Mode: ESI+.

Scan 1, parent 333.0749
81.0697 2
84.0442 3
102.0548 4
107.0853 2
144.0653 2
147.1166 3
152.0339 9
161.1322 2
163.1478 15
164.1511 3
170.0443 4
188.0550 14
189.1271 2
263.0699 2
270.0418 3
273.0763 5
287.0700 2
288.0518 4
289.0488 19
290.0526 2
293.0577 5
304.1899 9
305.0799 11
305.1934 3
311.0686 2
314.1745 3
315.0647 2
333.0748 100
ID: Likely formula C20H12O5 ([M+H]+, ion C20H13O5+). tR 5.4 min.

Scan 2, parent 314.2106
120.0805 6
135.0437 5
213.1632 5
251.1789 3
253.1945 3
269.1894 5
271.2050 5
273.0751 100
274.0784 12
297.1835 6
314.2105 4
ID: Best ion formula, uncertain: C20H28NO2+. Much of the strong signal is not assigned to this ion. tR 5.4 min.

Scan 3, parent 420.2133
74.0600 3 C3H8NO+
81.0697 3 C6H9+
95.0853 2
109.1013 2
120.0653 4 C4H10NO3+
121.1010 2
122.0695 2
174.1268 3 C12H16N+
192.0264 70 C7H7NNaO4+
193.0301 3
222.1273 4 C16H16N+
269.1870 13 C17H26NaO+
272.2084 4
273.0747 4
274.2158 3 C18H28NO+
307.0505 2
321.1959 5
324.1017 4
325.1013 3
362.1042 24
363.1110 45
364.1151 20
401.1920 5
401.2415 3
402.2024 28 C24H29NNaO3+ (H2O lost)
403.2055 4
420.2191 100
ID: Likely formula C24H31NO4 ([M+Na]+, ion C24H31NNaO4+). (p = 0.76). tR 5.4 min.

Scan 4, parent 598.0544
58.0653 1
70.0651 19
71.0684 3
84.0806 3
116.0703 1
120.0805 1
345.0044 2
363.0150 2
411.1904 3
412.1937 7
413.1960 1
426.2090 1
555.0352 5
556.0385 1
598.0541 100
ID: Low-mass fragments fit 84.0806 C5H10N+, 70.0651 C4H8N+. No confident formula. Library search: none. tR 5.4 min.

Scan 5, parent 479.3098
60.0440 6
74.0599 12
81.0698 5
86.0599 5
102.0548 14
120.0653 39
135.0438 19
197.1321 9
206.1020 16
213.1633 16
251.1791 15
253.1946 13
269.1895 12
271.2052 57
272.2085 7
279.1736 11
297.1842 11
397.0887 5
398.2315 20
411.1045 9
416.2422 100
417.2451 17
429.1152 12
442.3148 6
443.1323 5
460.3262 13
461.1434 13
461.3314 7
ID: Low-mass fragments fit 120.0653 C4H10NO3+, 102.0548 C4H8NO2+, 74.0599 C3H8NO+, 60.0440 C2H6NO+. Tentative formulas, best first: C26H43N2O6+, score 0.09. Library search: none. tR 5.4 min.

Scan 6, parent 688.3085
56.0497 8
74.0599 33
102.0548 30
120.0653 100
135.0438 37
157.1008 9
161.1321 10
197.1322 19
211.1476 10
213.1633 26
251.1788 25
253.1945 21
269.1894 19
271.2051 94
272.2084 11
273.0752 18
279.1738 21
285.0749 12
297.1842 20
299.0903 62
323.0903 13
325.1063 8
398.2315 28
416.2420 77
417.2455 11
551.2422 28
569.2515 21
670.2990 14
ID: Losses from the precursor: H2O to 670.2990. Tentative formulas, best first: C32H51NO13P+, score 0.74; C39H46NO10+, score 0.17. If C32H51NO13P+: main product ions: 670.2990 C32H49NO12P+, 569.2515 C28H42O10P+, 416.2420 C24H34NO5+, 398.2315 C24H32NO4+, 325.1063 C19H17O5+, 323.0903 C19H15O5+, 299.0903 C17H15O5+, 297.1842 C20H25O2+, 285.0749 C16H13O5+, 279.1738 C20H23O+, 273.0752 C15H13O5+, 271.2051 C19H27O+, 269.1894 C19H25O+, 253.1945 C19H25+, 251.1788 C19H23+, 213.1633 C16H21+, 211.1476 C16H19+, 197.1322 C15H17+, 161.1321 C12H17+, 157.1008 C12H13+, 135.0438 C8H7O2+, 120.0653 C4H10NO3+, 102.0548 C4H8NO2+, 74.0599 C3H8NO+, 56.0497 C3H6N+. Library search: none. tR 5.4 min.

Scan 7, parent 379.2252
57.0701 16 C4H9+
67.0542 38 C5H7+
69.0698 18 C5H9+
81.0698 69 C6H9+
83.0854 21 C6H11+
91.0540 27 C7H7+
93.0697 18 C7H9+
95.0854 68 C7H11+
97.1010 19 C7H13+
105.0697 12 C8H9+
107.0854 17 C8H11+
109.1010 47 C8H13+
119.0854 21 C9H11+
121.1009 16 C9H13+
123.1166 21 C9H15+
132.0806 40
133.1010 19 C10H13+
135.1166 15 C10H15+
137.1323 13 C10H17+
147.1165 19 C11H15+
149.1322 12 C11H17+
161.1322 18 C12H17+
170.0445 24
175.1477 13 C13H19+
240.9663 23
245.2259 33
263.2365 100
361.2122 36
ID: Best ion formula, uncertain: C25H31O3+. This scan alone may not settle the call. (p = 0.78). tR 5.5 min.
Candidates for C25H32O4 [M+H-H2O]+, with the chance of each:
Melengestrol acetate, C=C1CC2C3C=C(C)C4=CC(=O)CCC4(C)C3CCC2(C)C1(OC(C)=O)C(C)=O 0.19
none of these 0.81

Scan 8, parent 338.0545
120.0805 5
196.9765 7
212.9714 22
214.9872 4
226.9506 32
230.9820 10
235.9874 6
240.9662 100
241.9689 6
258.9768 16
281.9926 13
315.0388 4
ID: Likely inorganic or metal-containing ion. (p = 0.80). tR 5.5 min.

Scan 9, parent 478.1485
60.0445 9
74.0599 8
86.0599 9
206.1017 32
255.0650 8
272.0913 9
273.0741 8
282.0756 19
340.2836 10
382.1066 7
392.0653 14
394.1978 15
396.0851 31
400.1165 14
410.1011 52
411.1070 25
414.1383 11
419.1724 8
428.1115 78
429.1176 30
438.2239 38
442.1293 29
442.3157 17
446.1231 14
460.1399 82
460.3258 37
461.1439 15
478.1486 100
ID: Likely formula C26H23NO8 ([M+H]+, ion C26H24NO8+). tR 5.5 min.

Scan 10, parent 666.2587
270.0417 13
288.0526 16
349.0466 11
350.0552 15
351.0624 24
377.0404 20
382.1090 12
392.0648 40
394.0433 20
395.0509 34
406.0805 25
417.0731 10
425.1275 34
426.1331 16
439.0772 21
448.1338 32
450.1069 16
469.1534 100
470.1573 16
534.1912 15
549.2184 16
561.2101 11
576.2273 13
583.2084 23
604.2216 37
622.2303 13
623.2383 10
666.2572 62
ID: No confident formula. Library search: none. tR 5.5 min.

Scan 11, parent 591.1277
220.0938 3
259.0574 5
287.0697 68 C19H11O3+
288.0740 9
315.0644 100 C20H11O4+
316.0702 25
393.2601 6
555.1062 8 C34H19O8+ (2 H2O lost)
573.1169 19 C34H21O9+ (H2O lost)
574.1230 4
ID: Best ion formula, uncertain: C34H23O10+. (p = 0.74). tR 5.5 min.

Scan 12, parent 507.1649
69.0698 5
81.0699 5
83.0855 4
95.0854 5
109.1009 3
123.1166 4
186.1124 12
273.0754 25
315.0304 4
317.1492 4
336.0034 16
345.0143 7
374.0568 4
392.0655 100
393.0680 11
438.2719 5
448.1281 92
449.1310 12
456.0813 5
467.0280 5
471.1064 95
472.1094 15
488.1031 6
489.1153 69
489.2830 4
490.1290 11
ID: Low-mass fragments fit 95.0854 C7H11+, 69.0698 C5H9+. No confident formula. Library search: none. tR 5.5 min.

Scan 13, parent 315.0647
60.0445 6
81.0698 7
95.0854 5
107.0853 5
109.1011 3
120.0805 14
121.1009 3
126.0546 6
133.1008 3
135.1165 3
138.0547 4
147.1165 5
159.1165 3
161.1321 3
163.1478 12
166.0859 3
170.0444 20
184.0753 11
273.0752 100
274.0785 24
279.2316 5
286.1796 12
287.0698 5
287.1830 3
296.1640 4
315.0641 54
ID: Low-mass fragments fit 170.0444 C7H8NO4+, 126.0546 C6H8NO2+, 120.0805 C8H10N+, 95.0854 C7H11+, 81.0698 C6H9+, 60.0445 C2H6NO+. No confident formula. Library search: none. tR 5.5 min.

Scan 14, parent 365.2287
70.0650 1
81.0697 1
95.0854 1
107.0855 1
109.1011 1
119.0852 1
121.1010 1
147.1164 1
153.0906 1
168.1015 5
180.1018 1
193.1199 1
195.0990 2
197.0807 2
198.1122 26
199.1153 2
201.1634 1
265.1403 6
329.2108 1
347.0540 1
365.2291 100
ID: Best ion formula, uncertain: C19H34NaO5+. This scan alone may not settle the call. tR 5.5 min.

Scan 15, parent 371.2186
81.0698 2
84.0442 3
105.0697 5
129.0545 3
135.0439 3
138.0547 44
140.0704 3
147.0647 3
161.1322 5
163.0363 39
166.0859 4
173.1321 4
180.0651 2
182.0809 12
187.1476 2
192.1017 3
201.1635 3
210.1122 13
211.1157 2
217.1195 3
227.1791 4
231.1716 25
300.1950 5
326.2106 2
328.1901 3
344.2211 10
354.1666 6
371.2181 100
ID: Composition C21H32NaO4+; not identified further. This scan alone may not settle the call. tR 5.6 min.

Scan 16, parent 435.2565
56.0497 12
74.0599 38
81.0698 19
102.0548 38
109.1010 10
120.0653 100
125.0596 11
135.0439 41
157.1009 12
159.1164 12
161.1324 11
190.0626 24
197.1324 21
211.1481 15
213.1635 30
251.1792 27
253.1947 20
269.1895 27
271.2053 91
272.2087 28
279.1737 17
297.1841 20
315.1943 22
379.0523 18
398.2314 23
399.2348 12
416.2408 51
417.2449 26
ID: Losses from the precursor: 2 H2O to 399.2348. Low-mass fragments fit 161.1324 C12H17+, 159.1164 C12H15+, 157.1009 C12H13+, 125.0596 C7H9O2+, 120.0653 C4H10NO3+, 109.1010 C8H13+, 102.0548 C4H8NO2+, 81.0698 C6H9+, 74.0599 C3H8NO+, 56.0497 C3H6N+. No confident formula. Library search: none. tR 5.6 min.

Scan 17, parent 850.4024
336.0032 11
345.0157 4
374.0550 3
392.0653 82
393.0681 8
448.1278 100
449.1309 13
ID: Best ion formula, uncertain: C46H60NO14+. This ion alone may not settle the call. tR 5.6 min.

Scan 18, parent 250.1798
55.0545 6 C4H7+
67.0542 6 C5H7+
68.0495 4
70.0651 87 C4H8N+
81.0698 5 C6H9+
83.0490 3
96.0442 100 C5H6NO+
97.1010 16 C7H13+
107.0854 7 C8H11+
125.0959 31 C8H13O+
152.0704 4
180.1016 5 C10H14NO2+ (C5H10 lost)
181.1219 3
232.1691 6 C15H22NO+ (H2O lost)
250.1797 75 C15H24NO2+ precursor
ID: Tentatively 1-(2,3-dihydro-1H-pyrrol-1-yl)-2-methyldec-8-ene-1,3-dione, CC=CCCCCC(=O)C(C)C(=O)N1C=CCC1 (C15H23NO2, [M+H]+). (p = 0.51). tR 5.6 min.
Candidates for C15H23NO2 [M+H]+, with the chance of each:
1-(2,3-dihydro-1H-pyrrol-1-yl)-2-methyldec-8-ene-1,3-dione, CC=CCCCCC(=O)C(C)C(=O)N1C=CCC1 0.51
none of these 0.49

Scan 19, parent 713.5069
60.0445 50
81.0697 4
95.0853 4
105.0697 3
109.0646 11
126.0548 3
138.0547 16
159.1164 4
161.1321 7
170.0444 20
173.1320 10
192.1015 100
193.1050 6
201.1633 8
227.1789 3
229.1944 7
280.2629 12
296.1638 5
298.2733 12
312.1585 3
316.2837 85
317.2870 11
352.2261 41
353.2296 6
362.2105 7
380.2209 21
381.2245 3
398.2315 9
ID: Low-mass fragments fit 173.1320 C13H17+, 170.0444 C7H8NO4+, 161.1321 C12H17+, 138.0547 C7H8NO2+, 109.0646 C7H9O+, 60.0445 C2H6NO+. No confident formula. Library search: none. tR 5.6 min.

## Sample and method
Sample origin: Alternaria
Instrument: Q Exactive
Extract: ethyl acetate
Method: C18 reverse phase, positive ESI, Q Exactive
Time: 3 weeks
Material: fungal culture extract
Project: Chemical and Genetic Fungal Diversity
Tags: LCMS, ALTERNARIA
Accession: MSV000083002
